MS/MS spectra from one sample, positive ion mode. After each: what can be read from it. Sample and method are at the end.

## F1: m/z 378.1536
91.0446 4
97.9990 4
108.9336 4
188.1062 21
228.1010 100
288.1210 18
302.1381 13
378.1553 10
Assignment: Formula candidates: C19H24NO7+ 0.73. The first would be C19H20O7 as [M+NH4]+. Assuming C19H24NO7+: assigned ions: 302.1381 C17H20NO4+, 288.1210 C16H18NO4+, 228.1010 C14H14NO2+, 188.1062 C12H14NO+. Retention 171 s.

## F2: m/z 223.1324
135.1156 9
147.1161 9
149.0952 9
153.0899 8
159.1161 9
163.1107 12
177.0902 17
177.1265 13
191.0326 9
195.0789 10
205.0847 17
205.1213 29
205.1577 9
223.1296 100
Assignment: Mass differences fit H2O to 205.1213, CH2O2 to 177.1265, C2H6O to 177.0902, C2H4O2 to 163.1107. Small ions: 159.1161 C12H15+, 147.1161 C11H15+. Retention 182 s.

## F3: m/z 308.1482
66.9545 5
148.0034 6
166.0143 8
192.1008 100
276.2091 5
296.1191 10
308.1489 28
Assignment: Formula candidates: C16H22NO5+ 0.51. Retention 186 s.

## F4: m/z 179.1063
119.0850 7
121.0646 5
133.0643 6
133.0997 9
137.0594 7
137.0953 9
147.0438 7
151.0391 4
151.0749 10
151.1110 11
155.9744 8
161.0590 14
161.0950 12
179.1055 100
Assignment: Composition C11H15O2+; not identified further. Retention 198 s.
Peaks:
  m/z 119.0850 C9H11+ loss of C2H4O2
  m/z 121.0646 C8H9O+ loss of C3H6O
  m/z 133.0643 C9H9O+ loss of C2H6O
  m/z 133.0997 C10H13+ loss of CH2O2
  m/z 137.0594 C8H9O2+ loss of C3H6
  m/z 137.0953 C9H13O+ loss of C2H2O
  m/z 151.0749 C9H11O2+ loss of C2H4
  m/z 151.1110 C10H15O+ loss of CO
  m/z 161.0950 C11H13O+ loss of H2O
  m/z 179.1055 precursor

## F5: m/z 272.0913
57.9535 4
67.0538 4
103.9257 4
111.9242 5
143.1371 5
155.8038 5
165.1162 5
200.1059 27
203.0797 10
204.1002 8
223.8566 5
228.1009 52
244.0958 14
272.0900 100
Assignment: Composition C15H14NO4+; not identified further. This scan alone may not settle the call. Retention 382 s.
Peaks:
  m/z 67.0538 C5H7+
  m/z 200.1059 C13H14NO+ loss of C2O3
  m/z 228.1009 C14H14NO2+ loss of CO2
  m/z 244.0958 C14H14NO3+ loss of CO
  m/z 272.0900 precursor

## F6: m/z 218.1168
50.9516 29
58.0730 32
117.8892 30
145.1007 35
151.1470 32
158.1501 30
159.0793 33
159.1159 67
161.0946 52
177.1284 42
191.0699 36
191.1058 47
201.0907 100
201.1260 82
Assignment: Best ion formula, uncertain: C13H16NO2+. Much of the strong signal is not assigned to this ion. Retention 509 s.

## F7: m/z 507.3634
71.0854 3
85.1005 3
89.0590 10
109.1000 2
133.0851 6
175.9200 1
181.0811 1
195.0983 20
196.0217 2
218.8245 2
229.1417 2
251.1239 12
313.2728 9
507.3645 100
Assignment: Best ion formula, uncertain: C28H52NaO6+. Retention 669 s.
Peaks:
  m/z 71.0854 C5H11+
  m/z 85.1005 C6H13+
  m/z 109.1000 C8H13+
  m/z 195.0983 C9H16NaO3+
  m/z 251.1239 C12H20NaO4+
  m/z 313.2728 C19H37O3+
  m/z 507.3645 precursor

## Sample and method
Acquired on: LTQ Orbitrap Elite
Run type: pooled QC
Dataset: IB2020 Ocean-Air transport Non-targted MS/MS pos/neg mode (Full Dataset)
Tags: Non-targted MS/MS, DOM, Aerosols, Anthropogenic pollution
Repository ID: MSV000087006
